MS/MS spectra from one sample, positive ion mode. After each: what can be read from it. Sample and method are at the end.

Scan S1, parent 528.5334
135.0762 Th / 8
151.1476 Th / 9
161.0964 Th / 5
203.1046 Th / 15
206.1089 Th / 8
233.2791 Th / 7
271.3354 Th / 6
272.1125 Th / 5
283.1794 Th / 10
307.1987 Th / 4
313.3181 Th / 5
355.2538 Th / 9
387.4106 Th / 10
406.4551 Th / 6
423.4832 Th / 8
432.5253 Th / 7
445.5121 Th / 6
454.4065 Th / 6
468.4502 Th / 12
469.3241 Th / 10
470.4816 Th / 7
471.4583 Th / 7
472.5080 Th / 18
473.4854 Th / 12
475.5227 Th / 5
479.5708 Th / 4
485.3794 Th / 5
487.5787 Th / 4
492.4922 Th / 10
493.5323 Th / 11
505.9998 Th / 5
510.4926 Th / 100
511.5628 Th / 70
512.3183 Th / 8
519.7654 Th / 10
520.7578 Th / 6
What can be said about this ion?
Tentative composition C33H70NO3+. This scan alone may not settle the call. Much of the strong signal is not assigned to this ion. RT 64.9 min.

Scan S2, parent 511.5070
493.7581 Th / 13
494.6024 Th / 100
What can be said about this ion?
The ion is C33H67O3+. This scan alone may not settle the call. RT 64.9 min.

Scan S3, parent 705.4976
184.0735 Th / 16
327.0780 Th / 25 C18H16O4P+
453.2188 Th / 67 C27H34O4P+
579.3600 Th / 100 C36H52O4P+
705.5009 Th / 73 C45H70O4P+ precursor
Identity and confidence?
Tentative composition C45H70O4P+. This scan alone may not settle the call. RT 64.9 min.
Ranked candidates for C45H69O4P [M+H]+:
tris(4-nonylphenyl) phosphate, CCCCCCCCCc1ccc(OP(=O)(Oc2ccc(CCCCCCCCC)cc2)Oc2ccc(CCCCCCCCC)cc2)cc1, p=5%
tris(2-nonylphenyl) phosphate, CCCCCCCCCc1ccccc1OP(=O)(Oc1ccccc1CCCCCCCCC)Oc1ccccc1CCCCCCCCC, p=5%
other, p=90%

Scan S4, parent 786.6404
95.0853 Th / 5 C7H11+
109.1010 Th / 4 C8H13+
184.0733 Th / 59 C5H15NO4P+
294.3154 Th / 10 C20H40N+
313.2737 Th / 21 C19H37O3+
321.3150 Th / 4 C22H41O+
339.2893 Th / 4 C21H39O3+
367.3207 Th / 20 C23H43O3+
392.2925 Th / 17 C20H43NO4P+
395.3517 Th / 100 C25H47O3+
396.3553 Th / 6
423.3830 Th / 16 C27H51O3+
Best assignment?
A weak lead: PE O-40:2, C45H88NO7P, [M+H]+. RT 65.0 min.

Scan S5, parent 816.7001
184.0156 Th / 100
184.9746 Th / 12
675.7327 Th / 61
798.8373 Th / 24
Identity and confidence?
A weak lead: SM 42:1;O2, C47H95N2O6P, [M+H]+. What was isolated is the M+1 isotope of that ion. RT 65.1 min.

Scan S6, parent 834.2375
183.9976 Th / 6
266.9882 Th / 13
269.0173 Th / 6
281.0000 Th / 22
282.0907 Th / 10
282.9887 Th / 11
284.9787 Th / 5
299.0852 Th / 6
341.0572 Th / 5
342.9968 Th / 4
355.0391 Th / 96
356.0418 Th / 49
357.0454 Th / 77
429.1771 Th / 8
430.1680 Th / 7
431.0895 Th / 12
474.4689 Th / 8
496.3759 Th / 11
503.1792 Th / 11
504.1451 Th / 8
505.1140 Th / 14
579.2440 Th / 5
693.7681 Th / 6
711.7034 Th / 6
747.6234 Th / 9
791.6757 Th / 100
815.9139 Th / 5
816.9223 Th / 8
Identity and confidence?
Likely siloxane background ion. This scan alone may not settle the call. RT 65.1 min.

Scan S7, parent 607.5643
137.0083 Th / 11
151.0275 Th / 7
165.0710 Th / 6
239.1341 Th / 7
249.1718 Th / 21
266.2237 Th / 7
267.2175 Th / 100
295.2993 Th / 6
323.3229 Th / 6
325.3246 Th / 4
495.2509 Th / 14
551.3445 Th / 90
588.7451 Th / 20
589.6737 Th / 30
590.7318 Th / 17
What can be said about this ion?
The ion is C39H75O4+. This scan alone may not settle the call. RT 65.2 min.

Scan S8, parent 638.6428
266.2844 Th / 17 C18H36N+
268.2999 Th / 6 C18H38N+
284.2947 Th / 33 C18H38NO+
302.3052 Th / 8 C18H40NO2+
354.3732 Th / 17 C23H48NO+
602.6235 Th / 6 C41H80NO+ loss of 2 H2O
620.6333 Th / 100 C41H82NO2+ loss of H2O
Which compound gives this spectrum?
Probably Cer 41:0;O2, C41H83NO3, as [M+H]+. RT 65.3 min.

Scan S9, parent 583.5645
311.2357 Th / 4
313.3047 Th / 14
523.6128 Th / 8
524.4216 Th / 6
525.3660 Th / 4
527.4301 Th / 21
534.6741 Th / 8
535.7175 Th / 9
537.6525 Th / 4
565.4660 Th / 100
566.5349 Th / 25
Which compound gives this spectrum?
Tentative composition C37H75O4+. This scan alone may not settle the call. RT 65.3 min.

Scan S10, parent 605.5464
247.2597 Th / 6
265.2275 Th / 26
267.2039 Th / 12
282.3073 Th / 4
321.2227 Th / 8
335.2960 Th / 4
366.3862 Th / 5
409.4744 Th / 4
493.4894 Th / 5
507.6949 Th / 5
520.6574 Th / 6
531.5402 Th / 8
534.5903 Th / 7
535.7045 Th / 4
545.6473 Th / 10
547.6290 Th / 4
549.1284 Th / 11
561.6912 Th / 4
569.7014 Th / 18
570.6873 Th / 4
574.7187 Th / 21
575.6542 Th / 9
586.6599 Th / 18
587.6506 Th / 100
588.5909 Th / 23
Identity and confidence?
Tentative composition C37H74NaO4+. This ion alone may not settle the call. RT 65.3 min.

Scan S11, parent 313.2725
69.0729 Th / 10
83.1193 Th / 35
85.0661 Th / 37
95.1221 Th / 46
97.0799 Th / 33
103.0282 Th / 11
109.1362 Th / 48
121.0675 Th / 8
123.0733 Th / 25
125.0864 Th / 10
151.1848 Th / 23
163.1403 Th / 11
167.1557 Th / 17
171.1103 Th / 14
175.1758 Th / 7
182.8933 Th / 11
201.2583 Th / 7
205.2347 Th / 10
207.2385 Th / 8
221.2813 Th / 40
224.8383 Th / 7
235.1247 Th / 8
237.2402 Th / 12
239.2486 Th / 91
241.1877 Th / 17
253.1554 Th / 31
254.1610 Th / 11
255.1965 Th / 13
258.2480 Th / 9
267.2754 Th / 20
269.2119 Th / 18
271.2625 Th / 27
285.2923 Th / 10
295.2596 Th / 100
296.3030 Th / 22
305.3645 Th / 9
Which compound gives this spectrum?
Tentative composition C19H37O3+. Much of the strong signal is not assigned to this ion. RT 65.4 min.

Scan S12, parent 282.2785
95.0852 Th / 8 C7H11+
97.0645 Th / 3 C6H9O+
97.1008 Th / 13 C7H13+
100.0754 Th / 6 C5H10NO+
107.0853 Th / 3 C8H11+
109.1010 Th / 7 C8H13+
111.0803 Th / 5 C7H11O+
111.1166 Th / 10 C8H15+
114.0911 Th / 10 C6H12NO+
121.1010 Th / 6 C9H13+
123.1166 Th / 5 C9H15+
125.0960 Th / 5 C8H13O+
125.1324 Th / 4 C9H17+
128.1068 Th / 9 C7H14NO+
135.1168 Th / 11 C10H15+
137.1324 Th / 3 C10H17+
139.1117 Th / 4 C9H15O+
142.1226 Th / 7 C8H16NO+
149.1323 Th / 10 C11H17+
151.1480 Th / 3 C11H19+
153.1273 Th / 3 C10H17O+
156.1382 Th / 5 C9H18NO+
163.1481 Th / 7
165.1637 Th / 3 C12H21+
167.1430 Th / 2 C11H19O+
170.1537 Th / 4 C10H20NO+
177.1637 Th / 5
181.1588 Th / 2 C12H21O+
184.1694 Th / 4 C11H22NO+ loss of C7H14
191.1793 Th / 4
198.1850 Th / 3 C12H24NO+ loss of C6H12
212.2009 Th / 3 C13H26NO+ loss of C5H10
226.2167 Th / 3 C14H28NO+ loss of C4H8
247.2420 Th / 35 C18H31+ loss of H2O + NH3
265.2523 Th / 29 C18H33O+ loss of NH3
282.2790 Th / 100 C18H36NO+ precursor
Annotation?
A weak lead: FA 18:1 amide, C18H35NO, [M+H]+. RT 65.4 min.

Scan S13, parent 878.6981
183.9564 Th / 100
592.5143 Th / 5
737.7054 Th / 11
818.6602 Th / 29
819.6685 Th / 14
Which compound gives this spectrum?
Tentative composition C52H97NO7P+. This scan alone may not settle the call. RT 65.4 min.

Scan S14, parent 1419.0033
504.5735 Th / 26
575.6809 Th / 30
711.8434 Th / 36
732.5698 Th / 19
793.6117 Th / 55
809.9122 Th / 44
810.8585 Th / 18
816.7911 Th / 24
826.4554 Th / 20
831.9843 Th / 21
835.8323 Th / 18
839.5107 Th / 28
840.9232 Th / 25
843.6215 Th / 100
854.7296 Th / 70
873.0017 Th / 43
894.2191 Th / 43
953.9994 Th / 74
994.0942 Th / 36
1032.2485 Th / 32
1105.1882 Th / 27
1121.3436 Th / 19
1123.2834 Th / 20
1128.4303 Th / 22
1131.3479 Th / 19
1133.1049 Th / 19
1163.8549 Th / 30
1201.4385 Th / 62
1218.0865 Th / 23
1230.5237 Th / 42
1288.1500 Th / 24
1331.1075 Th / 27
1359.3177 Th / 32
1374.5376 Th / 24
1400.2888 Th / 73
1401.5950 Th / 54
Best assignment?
Tentative composition C77H146NO17P2+. Much of the strong signal is not assigned to this ion. RT 65.5 min.

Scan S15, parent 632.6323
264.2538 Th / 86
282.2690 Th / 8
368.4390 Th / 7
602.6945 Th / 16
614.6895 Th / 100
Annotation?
The ion is C42H82NO2+. This scan alone may not settle the call. Much of the strong signal is not assigned to this ion. RT 65.5 min.

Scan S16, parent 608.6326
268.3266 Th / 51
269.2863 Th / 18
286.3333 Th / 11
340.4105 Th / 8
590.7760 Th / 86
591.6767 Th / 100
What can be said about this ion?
The ion is C40H82NO2+. This scan alone may not settle the call. Much of the strong signal is not assigned to this ion. RT 65.5 min.

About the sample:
Organism: Homo sapiens
Mass spectrometer: LTQ Orbitrap Velos
Preparation in this study: MPLEx chloroform/methanol extraction; lipid (organic) phase dried and analysed by LC-MS/MS in positive mode on an LTQ Orbitrap Velos.
This injection: treatment: MERS-CoV delta16 mutant infection; time: 18 hours; method: lipidomics, positive mode; material: Calu-3 2B4 cells
Data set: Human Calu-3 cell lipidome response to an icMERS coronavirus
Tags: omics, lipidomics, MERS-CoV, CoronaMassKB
